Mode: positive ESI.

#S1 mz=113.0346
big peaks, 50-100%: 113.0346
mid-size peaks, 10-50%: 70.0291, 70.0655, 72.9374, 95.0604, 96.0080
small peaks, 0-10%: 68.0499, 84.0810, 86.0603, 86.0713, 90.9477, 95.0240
[M+H]+ of C4H4N2O2, probably Uracil, O=c1cc[nH]c(=O)[nH]1. Elutes at 0.3 min.
Possible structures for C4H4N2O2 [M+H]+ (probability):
- Uracil, O=c1cc[nH]c(=O)[nH]1: 0.79
- not listed: 0.21
Peak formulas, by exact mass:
- 70.0291 = C3H4NO+ (HNCO lost)
- 95.0240 = C4H3N2O+ (H2O lost)
- 96.0080 = C4H2NO2+ (NH3 lost)
- 113.0346 = C4H5N2O2+ (precursor)

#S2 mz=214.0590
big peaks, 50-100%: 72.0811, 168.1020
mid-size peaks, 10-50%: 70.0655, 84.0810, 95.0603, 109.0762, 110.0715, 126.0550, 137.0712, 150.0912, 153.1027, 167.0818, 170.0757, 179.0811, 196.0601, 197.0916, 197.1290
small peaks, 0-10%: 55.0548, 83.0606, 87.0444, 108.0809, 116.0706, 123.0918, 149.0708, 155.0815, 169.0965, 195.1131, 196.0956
Tentative composition C6H13KN3O3+. This scan alone may not settle the call. Elutes at 0.3 min.

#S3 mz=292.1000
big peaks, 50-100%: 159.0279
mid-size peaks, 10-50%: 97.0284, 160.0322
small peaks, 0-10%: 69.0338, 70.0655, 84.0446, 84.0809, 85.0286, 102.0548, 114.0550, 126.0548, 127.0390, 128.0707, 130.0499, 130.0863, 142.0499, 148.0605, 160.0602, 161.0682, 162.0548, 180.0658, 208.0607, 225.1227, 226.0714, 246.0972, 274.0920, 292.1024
Tentative composition C11H18NO8+. Elutes at 0.3 min.

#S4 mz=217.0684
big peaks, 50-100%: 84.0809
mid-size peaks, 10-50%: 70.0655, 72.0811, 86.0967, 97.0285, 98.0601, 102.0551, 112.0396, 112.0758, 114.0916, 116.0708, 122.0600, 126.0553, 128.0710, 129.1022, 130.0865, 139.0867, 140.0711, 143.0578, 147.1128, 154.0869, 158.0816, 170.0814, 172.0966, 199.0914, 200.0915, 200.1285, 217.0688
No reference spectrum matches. No formula scored well. By mass alone: 140.0711 C7H10NO2+, 126.0553 C6H8NO2+, 122.0600 C7H8NO+, 112.0758 C6H10NO+, 112.0396 C5H6NO2+, 98.0601 C5H8NO+, 70.0655 C4H8N+. Elutes at 0.3 min.

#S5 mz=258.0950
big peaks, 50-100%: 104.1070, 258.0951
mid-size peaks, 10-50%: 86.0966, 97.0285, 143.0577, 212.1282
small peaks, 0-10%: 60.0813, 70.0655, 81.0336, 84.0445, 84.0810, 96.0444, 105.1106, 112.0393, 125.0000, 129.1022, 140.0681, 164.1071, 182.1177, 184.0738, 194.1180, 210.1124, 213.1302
Tentatively Methyl 2-acetamido-2-deoxy-glucopyranoside, COC1OC(CO)C(O)C(O)C1NC(C)=O or a related isomer (C9H17NO6, [M+Na]+). Another ion of the same compound would help confirm this. Elutes at 0.3 min.
Peak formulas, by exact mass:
- 86.0966 = C5H12N+
- 97.0285 = C5H5O2+
- 104.1070 = C5H14NO+
- 112.0393 = C5H6NO2+
- 258.0951 = C9H17NNaO6+ (precursor)

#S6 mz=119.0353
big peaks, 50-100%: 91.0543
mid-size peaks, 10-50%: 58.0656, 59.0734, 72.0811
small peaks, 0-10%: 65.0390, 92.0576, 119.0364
Ion formula C5H3N4+; adduct and structure open. Another ion of the same compound would help confirm this. Elutes at 0.4 min.

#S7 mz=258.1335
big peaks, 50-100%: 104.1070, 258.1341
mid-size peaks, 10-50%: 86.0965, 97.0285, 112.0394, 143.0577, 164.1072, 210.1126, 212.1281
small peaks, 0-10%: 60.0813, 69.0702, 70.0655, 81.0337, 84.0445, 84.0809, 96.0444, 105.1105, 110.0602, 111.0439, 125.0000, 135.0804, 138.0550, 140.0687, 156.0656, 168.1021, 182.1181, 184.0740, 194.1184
Ion formula C12H20NO5+; adduct and structure open. This scan alone may not settle the call. Elutes at 0.4 min.
Peak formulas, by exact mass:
- 81.0337 = C5H5O+
- 86.0965 = C5H12N+
- 97.0285 = C5H5O2+
- 104.1070 = C5H14NO+
- 112.0394 = C5H6NO2+
- 138.0550 = C7H8NO2+
- 156.0656 = C7H10NO3+
- 164.1072 = C10H14NO+ (C2H6O4 lost)
- 168.1021 = C9H14NO2+ (C3H6O3 lost)
- 182.1181 = C10H16NO2+ (C2H4O3 lost)
- 210.1126 = C11H16NO3+ (CH4O2 lost)
- 212.1281 = C11H18NO3+ (CH2O2 lost)
- 258.1341 = C12H20NO5+ (precursor)

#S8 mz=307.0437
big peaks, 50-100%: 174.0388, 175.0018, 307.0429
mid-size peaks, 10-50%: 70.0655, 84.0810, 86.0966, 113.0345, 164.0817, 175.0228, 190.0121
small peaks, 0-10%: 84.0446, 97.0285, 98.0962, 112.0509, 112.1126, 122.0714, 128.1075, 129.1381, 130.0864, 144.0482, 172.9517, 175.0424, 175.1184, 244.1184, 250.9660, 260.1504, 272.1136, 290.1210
Tentatively Inosine, O=c1nc[nH]c2c1ncn2C1OC(CO)C(O)C1O (C10H12N4O5, [M+K]+). Elutes at 0.4 min.
Peak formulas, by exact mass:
- 70.0655 = C4H8N+
- 84.0810 = C5H10N+
- 97.0285 = C5H5O2+
- 113.0345 = C4H5N2O2+
- 164.0817 = C8H10N3O+
- 174.0388 = C4H6N4O4+•
- 175.0018 = C5H4KN4O+
- 307.0429 = C10H12KN4O5+ (precursor)

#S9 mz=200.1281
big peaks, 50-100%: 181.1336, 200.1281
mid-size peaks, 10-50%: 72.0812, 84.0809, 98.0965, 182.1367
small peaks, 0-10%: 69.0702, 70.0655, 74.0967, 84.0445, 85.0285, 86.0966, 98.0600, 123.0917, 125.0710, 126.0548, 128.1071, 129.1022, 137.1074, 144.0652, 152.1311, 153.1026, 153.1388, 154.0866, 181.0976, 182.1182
Ion formula C10H18NO3+; adduct and structure open. Elutes at 0.4 min.

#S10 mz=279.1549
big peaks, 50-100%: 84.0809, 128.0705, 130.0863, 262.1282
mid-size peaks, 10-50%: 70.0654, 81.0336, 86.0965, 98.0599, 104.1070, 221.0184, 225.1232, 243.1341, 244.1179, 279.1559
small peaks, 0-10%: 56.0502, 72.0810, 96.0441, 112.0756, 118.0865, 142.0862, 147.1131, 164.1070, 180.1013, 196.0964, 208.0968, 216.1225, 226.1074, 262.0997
Tentatively NC(CCCCNCC(=O)C(O)C(O)CO)C(=O)O (C11H22N2O6, [M+H]+). Class: Carboxylic acids and derivatives. Elutes at 0.4 min.
Possible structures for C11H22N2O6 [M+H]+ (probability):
- NC(CCCCNCC(=O)C(O)C(O)CO)C(=O)O: 0.56
- NC(CCCCNCC1(O)OCC(O)C1O)C(=O)O: 0.11
- NCCCCC(NCC1(O)OCC(O)C1O)C(=O)O: 0.04
- not listed: 0.29
Peak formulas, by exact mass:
- 56.0502 = C3H6N+
- 70.0654 = C4H8N+
- 72.0810 = C4H10N+
- 81.0336 = C5H5O+
- 84.0809 = C5H10N+
- 86.0965 = C5H12N+
- 96.0441 = C5H6NO+
- 98.0599 = C5H8NO+
- 104.1070 = C5H14NO+
- 112.0756 = C6H10NO+
- 118.0865 = C5H12NO2+
- 128.0705 = C6H10NO2+
- 130.0863 = C6H12NO2+
- 142.0862 = C7H12NO2+
- 147.1131 = C6H15N2O2+
- 164.1070 = C10H14NO+
- 180.1013 = C10H14NO2+ (CH9NO4 lost)
- 196.0964 = C10H14NO3+ (CH9NO3 lost)
- 208.0968 = C11H14NO3+ (H9NO3 lost)
- 216.1225 = C10H18NO4+ (CH5NO2 lost)
- 225.1232 = C11H17N2O3+ (3 H2O lost)
- 226.1074 = C11H16NO4+ (2 H2O + NH3 lost)
- 243.1341 = C11H19N2O4+ (2 H2O lost)
- 244.1179 = C11H18NO5+ (H2O + NH3 lost)
- 262.1282 = C11H20NO6+ (NH3 lost)
- 279.1559 = C11H23N2O6+ (precursor)

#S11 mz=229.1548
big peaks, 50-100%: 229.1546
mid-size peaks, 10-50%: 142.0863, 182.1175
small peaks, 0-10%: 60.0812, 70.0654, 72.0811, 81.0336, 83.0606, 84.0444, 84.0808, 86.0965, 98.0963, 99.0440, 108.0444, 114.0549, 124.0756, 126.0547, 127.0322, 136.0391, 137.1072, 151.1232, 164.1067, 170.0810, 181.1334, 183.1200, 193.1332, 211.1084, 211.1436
Ion formula C11H21N2O3+; adduct and structure open. This scan alone may not settle the call. Elutes at 0.4 min.
Peak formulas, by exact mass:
- 60.0812 = C3H10N+
- 70.0654 = C4H8N+
- 72.0811 = C4H10N+
- 81.0336 = C5H5O+
- 83.0606 = C4H7N2+
- 84.0444 = C4H6NO+
- 84.0808 = C5H10N+
- 86.0965 = C5H12N+
- 98.0963 = C6H12N+
- 99.0440 = C5H7O2+
- 108.0444 = C6H6NO+
- 114.0549 = C5H8NO2+
- 124.0756 = C7H10NO+
- 126.0547 = C6H8NO2+
- 137.1072 = C8H13N2+ (C3H8O3 lost)
- 142.0863 = C7H12NO2+ (C4H9NO lost)
- 151.1232 = C9H15N2+ (C2H6O3 lost)
- 164.1067 = C10H14NO+ (CH7NO2 lost)
- 170.0810 = C8H12NO3+ (C3H9N lost)
- 181.1334 = C10H17N2O+ (CH4O2 lost)
- 182.1175 = C10H16NO2+ (CH5NO lost)
- 193.1332 = C11H17N2O+ (2 H2O lost)
- 211.1436 = C11H19N2O2+ (H2O lost)
- 229.1546 = C11H21N2O3+ (precursor)

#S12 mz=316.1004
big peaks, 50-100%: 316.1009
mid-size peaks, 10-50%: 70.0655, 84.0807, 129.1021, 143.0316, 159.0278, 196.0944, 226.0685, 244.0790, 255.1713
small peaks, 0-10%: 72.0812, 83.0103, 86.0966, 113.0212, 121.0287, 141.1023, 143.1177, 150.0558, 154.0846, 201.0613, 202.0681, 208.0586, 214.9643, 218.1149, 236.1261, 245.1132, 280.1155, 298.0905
Tentatively N-Acetylmuramic Acid, CC(=O)NC1C(O)OC(CO)C(O)C1OC(C)C(=O)O (C11H19NO8, [M+Na]+). Class: Organooxygen compounds. Elutes at 0.4 min.
Possible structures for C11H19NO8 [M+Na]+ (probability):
- N-Acetylmuramic Acid, CC(=O)NC1C(O)OC(CO)C(O)C1OC(C)C(=O)O: 0.72
- not listed: 0.28
Peak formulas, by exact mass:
- 70.0655 = C4H8N+
- 72.0812 = C4H10N+
- 83.0103 = C2H4NaO2+
- 84.0807 = C5H10N+
- 86.0966 = C5H12N+
- 113.0212 = C3H6NaO3+
- 121.0287 = C7H5O2+
- 143.0316 = C4H8NaO4+
- 150.0558 = C8H8NO2+
- 154.0846 = C6H13NNaO2+
- 196.0944 = C8H15NNaO3+
- 201.0613 = C5H13O8+
- 202.0681 = C6H13NNaO5+
- 208.0586 = C8H11NNaO4+
- 226.0685 = C8H13NNaO5+ (C3H6O3 lost)
- 244.0790 = C8H15NNaO6+ (C3H4O2 lost)
- 298.0905 = C11H17NNaO7+ (H2O lost)
- 316.1009 = C11H19NNaO8+ (precursor)

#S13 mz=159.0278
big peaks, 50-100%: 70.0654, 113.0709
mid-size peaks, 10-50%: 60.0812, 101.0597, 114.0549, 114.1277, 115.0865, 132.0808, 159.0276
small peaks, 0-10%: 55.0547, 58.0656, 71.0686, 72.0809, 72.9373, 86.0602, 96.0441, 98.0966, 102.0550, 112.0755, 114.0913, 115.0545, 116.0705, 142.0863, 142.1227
Ion formula C5H4N4NaO+; adduct and structure open. Possibly formed in the source. Some main peaks are unassigned, so the spectrum may be mixed. Elutes at 0.4 min.

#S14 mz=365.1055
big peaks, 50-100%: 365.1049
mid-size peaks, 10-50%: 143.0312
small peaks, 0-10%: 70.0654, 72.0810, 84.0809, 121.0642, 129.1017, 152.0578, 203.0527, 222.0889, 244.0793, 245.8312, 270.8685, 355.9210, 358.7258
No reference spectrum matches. No formula scored well. Neutral losses: C6H10O5 to 203.0527. By mass alone: 84.0809 C5H10N+, 72.0810 C4H10N+, 70.0654 C4H8N+. Elutes at 0.4 min.

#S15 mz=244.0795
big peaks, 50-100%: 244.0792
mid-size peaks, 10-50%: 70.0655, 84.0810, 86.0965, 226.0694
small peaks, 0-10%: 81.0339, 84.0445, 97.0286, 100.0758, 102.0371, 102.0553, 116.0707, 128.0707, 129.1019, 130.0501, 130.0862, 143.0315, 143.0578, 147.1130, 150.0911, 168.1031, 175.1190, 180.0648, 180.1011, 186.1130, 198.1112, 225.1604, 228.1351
Tentative composition C8H15NNaO6+. Elutes at 0.5 min.
Peak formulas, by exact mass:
- 70.0655 = C4H8N+
- 81.0339 = C5H5O+
- 84.0445 = C4H6NO+
- 84.0810 = C5H10N+
- 86.0965 = C5H12N+
- 97.0286 = C5H5O2+
- 100.0758 = C5H10NO+
- 102.0553 = C4H8NO2+
- 116.0707 = C5H10NO2+
- 128.0707 = C6H10NO2+
- 130.0501 = C5H8NO3+
- 130.0862 = C6H12NO2+
- 143.0315 = C4H8NaO4+
- 226.0694 = C8H13NNaO5+ (H2O lost)
- 244.0792 = C8H15NNaO6+ (precursor)

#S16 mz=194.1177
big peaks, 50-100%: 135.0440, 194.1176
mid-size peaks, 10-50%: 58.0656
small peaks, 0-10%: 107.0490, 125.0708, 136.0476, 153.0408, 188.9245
Tentatively (4-carboxyphenyl)methyl-trimethylazanium, C[N+](C)(C)Cc1ccc(C(=O)O)cc1 (C11H16NO2, [M]+). Elutes at 0.5 min.
Possible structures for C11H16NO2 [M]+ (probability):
- (4-carboxyphenyl)methyl-trimethylazanium, C[N+](C)(C)Cc1ccc(C(=O)O)cc1: 0.57
- (3-carboxyphenyl)methyl-trimethylazanium, C[N+](C)(C)Cc1cccc(C(=O)O)c1: 0.06
- not listed: 0.37
Peak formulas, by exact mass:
- 58.0656 = C3H8N+
- 107.0490 = C7H7O+ (C4H9NO lost)
- 135.0440 = C8H7O2+ (C3H9N lost)
- 194.1176 = C11H16NO2+ (precursor)

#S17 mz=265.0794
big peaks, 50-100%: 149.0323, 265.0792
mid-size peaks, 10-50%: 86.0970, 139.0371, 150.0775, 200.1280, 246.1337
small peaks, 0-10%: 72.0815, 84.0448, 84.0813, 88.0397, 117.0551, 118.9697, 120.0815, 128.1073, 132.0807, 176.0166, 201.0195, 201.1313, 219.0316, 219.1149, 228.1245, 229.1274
Tentatively Thymidine, Cc1cn(C2CC(O)C(CO)O2)c(=O)[nH]c1=O (C10H14N2O5, [M+Na]+). Class: Pyrimidine nucleosides. Elutes at 0.5 min.
Possible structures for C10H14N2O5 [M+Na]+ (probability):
- Thymidine, Cc1cn(C2CC(O)C(CO)O2)c(=O)[nH]c1=O: 0.68
- CC=C1C(=O)NC(=O)N1C1CC(O)C(CO)O1: 0.04
- CC(=O)C1=NC(=O)N(C2CC(O)C(CO)O2)C1: 0.04
- not listed: 0.24
Peak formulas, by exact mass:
- 84.0813 = C5H10N+
- 86.0970 = C5H12N+
- 120.0815 = C8H10N+
- 132.0807 = C9H10N+
- 139.0371 = C5H8NaO3+
- 149.0323 = C5H6N2NaO2+
- 265.0792 = C10H14N2NaO5+ (precursor)

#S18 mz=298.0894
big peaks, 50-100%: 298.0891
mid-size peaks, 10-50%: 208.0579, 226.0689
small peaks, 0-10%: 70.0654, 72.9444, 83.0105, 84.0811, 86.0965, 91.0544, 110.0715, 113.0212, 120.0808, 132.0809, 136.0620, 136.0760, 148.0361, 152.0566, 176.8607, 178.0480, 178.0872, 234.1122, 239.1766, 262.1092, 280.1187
Tentative composition C11H17NNaO7+. This scan alone may not settle the call. Elutes at 0.5 min.
Possible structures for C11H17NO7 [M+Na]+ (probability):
- CC(O)=NC1C2OCC(O2)C(O)C1OC(C)C(=O)O: 0.10
- CC(=O)NC1C2COC(O2)C(O)C1OC(C)C(=O)O: 0.03
- not listed: 0.87
Peak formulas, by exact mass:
- 70.0654 = C4H8N+
- 83.0105 = C2H4NaO2+
- 84.0811 = C5H10N+
- 86.0965 = C5H12N+
- 91.0544 = C7H7+
- 113.0212 = C3H6NaO3+
- 120.0808 = C8H10N+
- 132.0809 = C9H10N+
- 136.0760 = C8H10NO+
- 148.0361 = C6H7NNaO2+
- 178.0480 = C7H9NNaO3+
- 178.0872 = C10H12NO2+
- 208.0579 = C8H11NNaO4+ (C3H6O3 lost)
- 226.0689 = C8H13NNaO5+ (C3H4O2 lost)
- 298.0891 = C11H17NNaO7+ (precursor)

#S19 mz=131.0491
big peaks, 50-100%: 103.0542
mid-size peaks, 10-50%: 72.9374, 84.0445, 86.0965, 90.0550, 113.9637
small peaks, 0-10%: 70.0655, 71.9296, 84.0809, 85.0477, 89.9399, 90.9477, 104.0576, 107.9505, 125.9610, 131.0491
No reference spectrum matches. No formula scored well. Neutral losses: CO to 103.0542. By mass alone: 103.0542 C8H7+, 84.0809 C5H10N+. Elutes at 0.5 min.

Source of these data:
Organism: Rattus
MS platform: Q Exactive
Preparation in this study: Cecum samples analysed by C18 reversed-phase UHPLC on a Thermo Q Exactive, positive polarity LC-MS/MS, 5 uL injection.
Material: cecum
Method: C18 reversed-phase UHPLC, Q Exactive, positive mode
Data set: SEED - Rat Cecum
